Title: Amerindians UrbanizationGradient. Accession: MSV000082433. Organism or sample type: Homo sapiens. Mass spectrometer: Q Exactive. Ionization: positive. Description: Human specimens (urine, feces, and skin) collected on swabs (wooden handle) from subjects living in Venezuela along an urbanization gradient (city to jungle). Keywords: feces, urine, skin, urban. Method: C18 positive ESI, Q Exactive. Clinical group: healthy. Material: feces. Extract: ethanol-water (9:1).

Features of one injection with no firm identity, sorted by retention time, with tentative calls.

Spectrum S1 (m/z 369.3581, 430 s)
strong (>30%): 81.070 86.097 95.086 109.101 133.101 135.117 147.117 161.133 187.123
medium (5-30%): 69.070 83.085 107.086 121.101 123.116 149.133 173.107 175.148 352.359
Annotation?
By mass alone: 161.133 C12H17+, 149.133 C11H17+, 147.117 C11H15+, 123.116 C9H15+, 109.101 C8H13+, 107.086 C8H11+, 95.086 C7H11+, 86.097 C5H12N+, 83.085 C6H11+, 81.070 C6H9+, 69.070 C5H9+. Candidate ion formulas, none certain: C21H45N4O+ 0.16.

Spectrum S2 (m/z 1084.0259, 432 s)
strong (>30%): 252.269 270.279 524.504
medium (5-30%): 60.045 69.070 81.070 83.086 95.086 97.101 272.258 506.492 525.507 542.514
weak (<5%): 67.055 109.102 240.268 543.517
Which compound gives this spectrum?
Best ion formula, uncertain: C66H135N2O8+. This ion alone may not settle the call. Much of the strong signal is not assigned to this ion.

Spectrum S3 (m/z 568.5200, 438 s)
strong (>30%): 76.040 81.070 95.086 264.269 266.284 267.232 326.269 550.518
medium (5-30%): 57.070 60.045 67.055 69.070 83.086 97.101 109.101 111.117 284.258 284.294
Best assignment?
By mass alone: 111.117 C8H15+, 109.101 C8H13+, 97.101 C7H13+, 95.086 C7H11+, 83.086 C6H11+, 81.070 C6H9+, 76.040 C2H6NO2+, 69.070 C5H9+, 67.055 C5H7+, 60.045 C2H6NO+, 57.070 C4H9+.

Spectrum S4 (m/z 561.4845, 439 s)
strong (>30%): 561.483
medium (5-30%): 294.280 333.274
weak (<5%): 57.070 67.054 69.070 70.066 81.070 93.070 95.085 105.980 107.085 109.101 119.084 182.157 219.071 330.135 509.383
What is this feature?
By mass alone: 109.101 C8H13+, 95.085 C7H11+, 93.070 C7H9+, 81.070 C6H9+, 70.066 C4H8N+, 69.070 C5H9+, 67.054 C5H7+, 57.070 C4H9+.

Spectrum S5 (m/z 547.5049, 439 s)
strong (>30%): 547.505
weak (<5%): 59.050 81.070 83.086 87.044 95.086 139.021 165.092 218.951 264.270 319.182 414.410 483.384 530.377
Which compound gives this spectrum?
Candidate ion formulas, none certain: C31H67N2O5+ 0.59. If C31H67N2O5+: peaks explained: 414.410 C29H52N+, 264.270 C18H34N+, 165.092 C10H13O2+, 95.086 C7H11+, 87.044 C4H7O2+, 83.086 C6H11+, 81.070 C6H9+, 59.050 C3H7O+.

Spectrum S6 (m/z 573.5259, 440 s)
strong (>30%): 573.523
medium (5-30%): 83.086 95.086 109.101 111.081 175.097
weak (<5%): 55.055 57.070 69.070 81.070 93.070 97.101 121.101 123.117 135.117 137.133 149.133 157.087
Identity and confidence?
By mass alone: 157.087 C8H13O3+, 149.133 C11H17+, 137.133 C10H17+, 123.117 C9H15+, 111.081 C7H11O+, 109.101 C8H13+, 97.101 C7H13+, 95.086 C7H11+, 93.070 C7H9+, 83.086 C6H11+, 81.070 C6H9+, 69.070 C5H9+, 57.070 C4H9+, 55.055 C4H7+.

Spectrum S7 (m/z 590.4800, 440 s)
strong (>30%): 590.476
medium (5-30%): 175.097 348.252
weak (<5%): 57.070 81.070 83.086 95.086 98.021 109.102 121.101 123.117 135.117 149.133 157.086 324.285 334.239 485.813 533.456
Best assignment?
By mass alone: 149.133 C11H17+, 123.117 C9H15+, 109.102 C8H13+, 95.086 C7H11+, 83.086 C6H11+, 81.070 C6H9+, 57.070 C4H9+. Candidate ion formulas, none certain: C36H64NO5+ 0.32.

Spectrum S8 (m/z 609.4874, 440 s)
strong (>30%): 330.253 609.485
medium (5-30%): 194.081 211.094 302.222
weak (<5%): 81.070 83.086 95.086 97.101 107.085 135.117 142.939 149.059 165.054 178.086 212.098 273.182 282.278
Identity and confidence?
Tentatively the lipid FA 36:5;O2 ethyl ester (C38H66O4, [M+Na]+). This ion alone may not settle the call.
Peak formulas, by exact mass: 81.070 C6H9+; 83.086 C6H11+; 95.086 C7H11+; 97.101 C7H13+; 107.085 C8H11+; 149.059 C9H9O2+; 165.054 C9H9O3+; 211.094 C9H16NaO4+; 273.182 C16H26NaO2+; 609.485 C38H66NaO4+ (precursor)

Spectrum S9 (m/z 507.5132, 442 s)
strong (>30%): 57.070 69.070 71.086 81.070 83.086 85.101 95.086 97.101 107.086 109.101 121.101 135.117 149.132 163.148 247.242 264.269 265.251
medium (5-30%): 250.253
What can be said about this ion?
Candidate ion formulas, none certain: C34H67O2+ 0.69. If C34H67O2+: main product ions: 265.251 C18H33O+, 247.242 C18H31+, 163.148 C12H19+, 149.132 C11H17+, 109.101 C8H13+, 107.086 C8H11+, 97.101 C7H13+, 95.086 C7H11+, 85.101 C6H13+, 83.086 C6H11+, 81.070 C6H9+, 71.086 C5H11+, 69.070 C5H9+, 57.070 C4H9+.

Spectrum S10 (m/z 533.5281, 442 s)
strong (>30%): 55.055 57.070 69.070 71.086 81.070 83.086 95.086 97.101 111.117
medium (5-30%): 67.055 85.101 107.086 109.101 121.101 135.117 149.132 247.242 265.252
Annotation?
Likely formula C36H68O2 ([M+H]+, ion C36H69O2+).
Peak formulas, by exact mass: 55.055 C4H7+; 57.070 C4H9+; 67.055 C5H7+; 69.070 C5H9+; 71.086 C5H11+; 81.070 C6H9+; 83.086 C6H11+; 85.101 C6H13+; 95.086 C7H11+; 97.101 C7H13+; 107.086 C8H11+; 109.101 C8H13+; 111.117 C8H15+; 149.132 C11H17+; 247.242 C18H31+; 265.252 C18H33O+
Candidates for C36H68O2 [M+H]+, with the chance of each: 30% [(Z)-icos-8-enyl] (Z)-hexadec-6-enoate, CCCCCCCCCC=CCCCCC(=O)OCCCCCCCC=CCCCCCCCCCCC; 70% something else

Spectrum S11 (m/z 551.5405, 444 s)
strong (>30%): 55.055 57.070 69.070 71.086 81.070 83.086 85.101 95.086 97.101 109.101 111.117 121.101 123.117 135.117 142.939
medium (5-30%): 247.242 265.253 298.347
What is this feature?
Best ion formula, uncertain: C36H71O3+. This ion alone may not settle the call.
Peak formulas, by exact mass: 55.055 C4H7+; 57.070 C4H9+; 69.070 C5H9+; 71.086 C5H11+; 81.070 C6H9+; 83.086 C6H11+; 85.101 C6H13+; 95.086 C7H11+; 97.101 C7H13+; 109.101 C8H13+; 111.117 C8H15+; 123.117 C9H15+; 247.242 C18H31+; 265.253 C18H33O+

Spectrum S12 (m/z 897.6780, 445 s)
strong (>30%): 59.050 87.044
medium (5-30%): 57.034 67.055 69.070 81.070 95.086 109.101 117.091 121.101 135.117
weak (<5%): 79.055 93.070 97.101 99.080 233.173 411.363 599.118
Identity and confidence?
By mass alone: 109.101 C8H13+, 95.086 C7H11+, 87.044 C4H7O2+, 81.070 C6H9+, 69.070 C5H9+, 67.055 C5H7+, 59.050 C3H7O+, 57.034 C3H5O+.

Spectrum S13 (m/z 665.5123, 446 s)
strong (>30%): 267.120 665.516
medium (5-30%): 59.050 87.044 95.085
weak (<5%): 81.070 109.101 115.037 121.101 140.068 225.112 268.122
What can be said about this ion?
By mass alone: 109.101 C8H13+, 95.085 C7H11+, 87.044 C4H7O2+, 81.070 C6H9+, 59.050 C3H7O+.

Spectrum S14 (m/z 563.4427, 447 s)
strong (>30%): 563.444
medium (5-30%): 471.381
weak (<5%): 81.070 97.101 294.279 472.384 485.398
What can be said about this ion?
Candidate ion formulas, none certain: C33H59N2O5+ 0.17.

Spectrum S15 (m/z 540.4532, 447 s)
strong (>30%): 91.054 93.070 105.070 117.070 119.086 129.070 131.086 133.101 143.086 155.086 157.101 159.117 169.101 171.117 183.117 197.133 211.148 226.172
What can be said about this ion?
By mass alone: 171.117 C13H15+, 169.101 C13H13+, 159.117 C12H15+, 157.101 C12H13+, 155.086 C12H11+, 143.086 C11H11+, 131.086 C10H11+, 129.070 C10H9+, 119.086 C9H11+, 117.070 C9H9+, 105.070 C8H9+, 93.070 C7H9+, 91.054 C7H7+. Candidate ion formulas, none certain: C39H58N+ 0.17.
